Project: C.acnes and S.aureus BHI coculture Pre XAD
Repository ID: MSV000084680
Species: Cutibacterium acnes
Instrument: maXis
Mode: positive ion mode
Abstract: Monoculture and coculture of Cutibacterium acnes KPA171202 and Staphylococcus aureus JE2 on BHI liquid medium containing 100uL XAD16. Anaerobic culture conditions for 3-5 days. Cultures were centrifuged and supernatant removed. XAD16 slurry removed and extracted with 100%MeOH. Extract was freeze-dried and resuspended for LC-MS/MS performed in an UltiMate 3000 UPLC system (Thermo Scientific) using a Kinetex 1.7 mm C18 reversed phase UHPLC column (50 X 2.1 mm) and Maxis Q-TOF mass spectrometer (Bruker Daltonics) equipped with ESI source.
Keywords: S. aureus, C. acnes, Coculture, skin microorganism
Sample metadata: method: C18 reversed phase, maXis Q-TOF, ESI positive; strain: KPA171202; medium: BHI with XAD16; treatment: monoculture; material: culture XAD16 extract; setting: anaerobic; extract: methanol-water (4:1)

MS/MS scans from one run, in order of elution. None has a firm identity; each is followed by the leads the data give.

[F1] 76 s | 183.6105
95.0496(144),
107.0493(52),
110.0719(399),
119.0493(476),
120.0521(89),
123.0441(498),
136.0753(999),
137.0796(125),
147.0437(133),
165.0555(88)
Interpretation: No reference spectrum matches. No confident formula.

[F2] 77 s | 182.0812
95.0491(501) [C6H7O+],
107.0501(304),
110.0709(556),
116.0695(90),
118.0650(211) [C8H8N+],
119.0496(999) [C8H7O+],
120.0522(97),
123.0450(609),
136.0748(920) [C8H10NO+],
147.0459(199)
Interpretation: [M+H]+ of C9H11NO3; best candidate, uncertain: Tyrosine, NC(Cc1ccc(O)cc1)C(=O)O. This spectrum alone may not be enough to confirm it.
Possible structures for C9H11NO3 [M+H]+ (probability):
  Tyrosine, NC(Cc1ccc(O)cc1)C(=O)O: 61%
  not listed: 39%

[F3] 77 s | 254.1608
98.0613(46),
125.0708(162) [C6H9N2O+],
167.1184(268) [C9H15N2O+],
194.1297(101),
195.1125(999) [C10H15N2O2+],
196.1161(146),
254.1616(77) [C11H20N5O2+ (precursor)]
Interpretation: [M+H]+ of C11H19N5O2; a weak lead is Verpacamide A, NC(N)=NCCCC1NC(=O)C2CCCN2C1=O or something close to it. Class: Carboxylic acids and derivatives.
Possible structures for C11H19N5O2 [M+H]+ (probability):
  Verpacamide A, NC(N)=NCCCC1NC(=O)C2CCCN2C1=O: 59%
  not listed: 41%

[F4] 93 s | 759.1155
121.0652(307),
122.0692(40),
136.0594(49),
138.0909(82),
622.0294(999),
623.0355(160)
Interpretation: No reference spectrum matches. No confident formula. Small ions: 138.0909 C8H12NO+, 121.0652 C8H9O+.

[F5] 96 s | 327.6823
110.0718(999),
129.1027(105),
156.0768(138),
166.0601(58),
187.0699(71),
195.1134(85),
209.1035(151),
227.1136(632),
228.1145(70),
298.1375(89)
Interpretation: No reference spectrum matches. No confident formula.

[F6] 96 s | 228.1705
99.0926(271),
110.0712(644) [C5H8N3+],
111.0704(143),
112.0781(129),
127.0875(341) [C6H11N2O+],
138.1270(309) [C9H16N+],
156.0887(278),
183.1496(483) [C10H19N2O+],
209.1253(209),
211.1434(999) [C11H19N2O2+]
Interpretation: Tentative composition C11H22N3O2+. This spectrum alone may not be enough to confirm it.

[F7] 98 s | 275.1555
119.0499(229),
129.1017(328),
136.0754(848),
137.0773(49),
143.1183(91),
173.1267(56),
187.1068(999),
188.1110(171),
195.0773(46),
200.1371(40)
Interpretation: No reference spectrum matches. No confident formula. Small ions: 143.1183 C7H15N2O+.

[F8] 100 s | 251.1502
98.0606(61) [C5H8NO+],
110.0714(790) [C5H8N3+],
125.0719(92),
166.0596(77),
167.1177(172) [C9H15N2O+],
178.1329(420) [C10H16N3+],
195.1121(999) [C10H15N2O2+],
223.1557(102) [C11H19N4O+],
234.1224(61),
251.1496(271) [C12H19N4O2+ (precursor)]
Interpretation: Ion C12H19N4O2+, likely [M+H]+ of C12H18N4O2; structure open. Class: Carboxylic acids and derivatives.
Possible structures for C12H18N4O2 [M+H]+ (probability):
  Cyclo(histidyl-leucyl), CC(C)CC1NC(=O)C(Cc2cnc[nH]2)NC1=O: 37%
  not listed: 63%

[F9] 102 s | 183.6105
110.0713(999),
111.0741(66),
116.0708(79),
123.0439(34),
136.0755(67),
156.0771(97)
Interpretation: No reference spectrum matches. No confident formula.

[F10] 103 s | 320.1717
98.0605(87) [C5H8NO+],
136.0750(101) [C8H10NO+],
155.0816(77) [C7H11N2O2+],
188.1071(59) [C12H14NO+],
216.1012(161) [C13H14NO2+],
233.1282(456) [C13H17N2O2+],
234.1324(80),
261.1233(999) [C14H17N2O3+],
262.1263(148),
320.1708(218) [C15H22N5O3+ (precursor)]
Interpretation: [M+H]+ of C15H21N5O3; a weak lead is N=C(N)NCCCC1NC(=O)C(Cc2ccc(O)cc2)NC1=O or something close to it.
Possible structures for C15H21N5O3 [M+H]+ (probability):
  N=C(N)NCCCC1NC(=O)C(Cc2ccc(O)cc2)NC1=O: 67%
  not listed: 33%

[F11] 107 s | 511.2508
127.0867(931) [C6H11N2O+],
155.0812(999) [C7H11N2O2+],
187.1086(686) [C8H15N2O3+],
244.1302(243),
250.1190(182) [C12H16N3O3+],
268.1293(198) [C12H18N3O4+],
325.1502(280) [C14H21N4O5+],
357.1742(542),
454.2273(273),
511.2530(277) [C22H35N6O8+ (precursor)]
Interpretation: [M+H]+ of C22H34N6O8; a weak lead is CC(NC(=O)C1CCCN1C(=O)CNC(=O)C1CC(O)CN1C(=O)C1CCCN1C(=O)CN)C(=O)O or something close to it. Class: Polypeptides.
Possible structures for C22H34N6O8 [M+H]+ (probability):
  CC(NC(=O)C1CCCN1C(=O)CNC(=O)C1CC(O)CN1C(=O)C1CCCN1C(=O)CN)C(=O)O: 56%
  not listed: 44%

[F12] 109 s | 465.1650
127.0871(964) [C6H11N2O+],
134.0435(424),
175.0898(907) [C7H15N2OS+],
188.0729(212) [C8H14NO2S+],
189.0850(254),
203.0859(193),
217.0825(281) [C8H13N2O5+],
227.0623(238) [C4H11N4O7+],
245.0777(999),
246.0781(195)
Interpretation: Ion C17H29N4O9S+, likely [M+H]+ of C17H28N4O9S; structure open. Class: Polypeptides.
Possible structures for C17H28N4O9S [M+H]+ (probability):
  CSCCC(NC(=O)C(C)N)C(=O)NC(CCC(=O)O)C(=O)NC(CC(=O)O)C(=O)O (in silico): 22%
  not listed: 78%

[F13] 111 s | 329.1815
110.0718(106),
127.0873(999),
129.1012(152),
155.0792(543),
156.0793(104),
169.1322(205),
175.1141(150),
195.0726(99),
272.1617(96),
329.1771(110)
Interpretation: Tentative composition C14H25N4O5+. A better scan would help confirm this.

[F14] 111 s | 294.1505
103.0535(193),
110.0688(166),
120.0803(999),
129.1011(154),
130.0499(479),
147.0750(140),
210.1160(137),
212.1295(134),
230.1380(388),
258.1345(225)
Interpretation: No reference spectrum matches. No confident formula. Small ions: 120.0803 C8H10N+. Possible markers: 120.0803 (phenylalanine immonium).

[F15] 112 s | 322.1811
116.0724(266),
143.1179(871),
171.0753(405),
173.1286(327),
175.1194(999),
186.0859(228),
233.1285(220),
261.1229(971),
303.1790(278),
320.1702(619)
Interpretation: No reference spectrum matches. No confident formula. Small ions: 173.1286 C8H17N2O2+, 143.1179 C7H15N2O+.

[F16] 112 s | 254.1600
110.0687(93),
120.0798(51) [C8H10N+],
125.0710(76) [C6H9N2O+],
136.0759(46) [C8H10NO+],
165.0493(49),
167.1182(135) [C9H15N2O+],
195.1122(999) [C10H15N2O2+],
196.1157(124),
197.1281(383) [C10H17N2O2+],
254.1618(119) [C11H20N5O2+ (precursor)]
Interpretation: [M+H]+ of C11H19N5O2; a weak lead is Verpacamide A, NC(N)=NCCCC1NC(=O)C2CCCN2C1=O or something close to it.
Possible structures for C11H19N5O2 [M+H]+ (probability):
  Verpacamide A, NC(N)=NCCCC1NC(=O)C2CCCN2C1=O: 59%
  not listed: 41%

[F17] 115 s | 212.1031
103.0544(46) [C8H7+],
110.0701(90),
114.0934(44),
120.0808(99) [C8H10N+],
125.0709(999) [C6H9N2O+],
126.0739(56),
153.0652(174) [C7H9N2O2+],
154.0763(44),
195.0773(449) [C9H11N2O3+],
196.0820(57)
Interpretation: Ion C9H14N3O3+, likely [M+H]+ of C9H13N3O3; structure open. Class: Carboxylic acids and derivatives. A better scan would help confirm this.

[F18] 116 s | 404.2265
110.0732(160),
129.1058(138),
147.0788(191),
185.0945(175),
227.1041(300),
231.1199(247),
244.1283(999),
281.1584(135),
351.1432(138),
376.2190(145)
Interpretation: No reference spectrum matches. No confident formula.

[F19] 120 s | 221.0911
110.0710(108),
130.0656(999) [C9H8N+],
131.0690(131),
132.0438(705) [C8H6NO+],
133.0469(96),
157.0768(415) [C10H9N2+],
158.0590(687) [C10H8NO+],
159.0630(158),
175.0864(92) [C10H11N2O+],
203.0822(54) [C11H11N2O2+]
Interpretation: [M+H]+ of C11H12N2O3; best candidate, uncertain: Oxindolylalanine, NC(CC1C(=O)Nc2ccccc21)C(=O)O. A better scan would help confirm this.
Possible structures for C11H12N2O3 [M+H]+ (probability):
  Oxindolylalanine, NC(CC1C(=O)Nc2ccccc21)C(=O)O: 51%
  2-amino-3-(3-hydroxyindol-3-yl)propanoic acid, NC(CC1(O)C=Nc2ccccc21)C(=O)O: 3%
  not listed: 46%

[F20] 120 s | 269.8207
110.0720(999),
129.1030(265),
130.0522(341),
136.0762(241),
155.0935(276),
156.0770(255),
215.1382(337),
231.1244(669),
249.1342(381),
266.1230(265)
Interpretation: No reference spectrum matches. No confident formula.

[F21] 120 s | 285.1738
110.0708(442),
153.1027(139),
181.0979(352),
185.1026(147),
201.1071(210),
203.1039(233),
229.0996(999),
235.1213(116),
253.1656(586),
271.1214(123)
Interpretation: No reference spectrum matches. No confident formula. Small ions: 110.0708 C5H8N3+. Possible markers: 110.0708 (histidine immonium).

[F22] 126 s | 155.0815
97.0792(41),
98.0609(88) [C5H8NO+],
99.0915(127) [C5H11N2+],
110.0591(49) [C6H8NO+],
114.0440(50),
127.0868(300) [C6H11N2O+],
128.0894(30),
130.0652(21),
153.0663(40),
155.0815(999) [C7H11N2O2+ (precursor)]
Interpretation: [M+H]+ of C7H10N2O2; a weak lead is Cyclo-prolylglycine, O=C1NCC(=O)N2CCCC12 or something close to it. Class: Carboxylic acids and derivatives. A better scan would help confirm this.
Possible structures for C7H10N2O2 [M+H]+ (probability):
  Cyclo-prolylglycine, O=C1NCC(=O)N2CCCC12: 63%
  1-prop-2-enylpiperazine-2,5-dione, C=CCN1CC(=O)NCC1=O: 16%
  4-prop-2-enylpiperazine-2,6-dione, C=CCN1CC(=O)NC(=O)C1: 4%
  not listed: 17%

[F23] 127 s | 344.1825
116.0709(881) [C5H10NO2+],
127.0872(276) [C6H11N2O+],
129.1022(168) [C6H13N2O+],
155.0826(323),
156.0986(132),
181.0964(154) [C9H13N2O2+],
187.1086(999) [C8H15N2O3+],
201.1220(592),
227.1038(700),
244.1293(329) [C10H18N3O4+]
Interpretation: Tentative composition C15H26N3O6+.

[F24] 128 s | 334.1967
101.0715(161) [C4H9N2O+],
115.0860(83) [C5H11N2O+],
129.1016(112) [C6H13N2O+],
142.1227(152) [C8H16NO+],
143.1177(181) [C7H15N2O+],
155.0831(134),
187.1442(999) [C9H19N2O2+],
188.1470(72),
201.1247(80),
215.1406(60)
Interpretation: Ion C14H28N3O6+, likely [M+H]+ of C14H27N3O6; structure open.

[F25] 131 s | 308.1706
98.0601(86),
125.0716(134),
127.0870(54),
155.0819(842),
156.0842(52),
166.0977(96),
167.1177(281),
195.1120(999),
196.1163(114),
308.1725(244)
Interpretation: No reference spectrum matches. No confident formula. Small ions: 167.1177 C9H15N2O+, 166.0977 C8H12N3O+, 155.0819 C7H11N2O2+, 127.0870 C6H11N2O+, 98.0601 C5H8NO+.

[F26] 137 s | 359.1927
110.0701(104),
137.0683(64) [C5H10N2NaO+],
171.1117(62) [C8H15N2O2+],
183.1487(153) [C10H19N2O+],
189.0872(999) [C7H13N2O4+],
190.0889(93),
209.0027(71),
211.1095(63) [C13H16NaO+],
215.1398(69),
261.1442(70)
Interpretation: Tentative composition C18H28N2NaO4+. A better scan would help confirm this.

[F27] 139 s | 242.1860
96.0829(118),
112.0768(148),
113.0365(124),
113.1084(257),
141.1019(518) [C7H13N2O+],
152.1433(259) [C10H18N+],
197.1646(560) [C11H21N2O+],
225.1587(999) [C12H21N2O2+],
226.1622(211),
242.1873(133) [C12H24N3O2+ (precursor)]
Interpretation: Composition C12H24N3O2+; not identified further. A better scan would help confirm this.
Possible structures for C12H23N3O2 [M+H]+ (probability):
  3-(4-aminobutyl)-6-(2-methylpropyl)piperazine-2,5-dione, CC(C)CC1NC(=O)C(CCCCN)NC1=O: 33%
  3-(4-aminobutyl)-6-[(2S)-butan-2-yl]piperazine-2,5-dione, CCC(C)C1NC(=O)C(CCCCN)NC1=O (in silico): 8%
  not listed: 59%

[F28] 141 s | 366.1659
110.0707(165) [C5H8N3+],
129.0963(124),
136.0748(933) [C8H10NO+],
137.0789(185),
147.0397(103) [C4H7N2O4+],
159.0812(93) [C11H11O+],
178.1364(134),
203.1031(999) [C8H15N2O4+],
223.1604(86),
272.1320(141)
Interpretation: Ion C17H24N3O6+, likely [M+H]+ of C17H23N3O6; structure open.
Possible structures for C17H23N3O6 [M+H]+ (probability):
  Tyr-Ser-Pro, NC(Cc1ccc(O)cc1)C(=O)NC(CO)C(=O)N1CCCC1C(=O)O: 7%
  NC(Cc1ccc(O)cc1)C(=O)NC(CC(=O)O)C(=O)N1CCCC1O: 3%
  not listed: 90%

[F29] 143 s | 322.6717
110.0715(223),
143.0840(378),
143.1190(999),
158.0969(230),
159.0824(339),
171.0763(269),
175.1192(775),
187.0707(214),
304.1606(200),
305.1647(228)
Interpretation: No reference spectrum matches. No confident formula. Small ions: 110.0715 C5H8N3+. Possible markers: 110.0715 (histidine immonium).

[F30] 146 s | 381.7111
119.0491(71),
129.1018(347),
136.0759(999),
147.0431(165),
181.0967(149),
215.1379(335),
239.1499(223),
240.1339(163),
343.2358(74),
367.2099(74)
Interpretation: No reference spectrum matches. No confident formula. Small ions: 136.0759 C8H10NO+, 129.1018 C6H13N2O+. Possible markers: 136.0759 (tyrosine immonium).
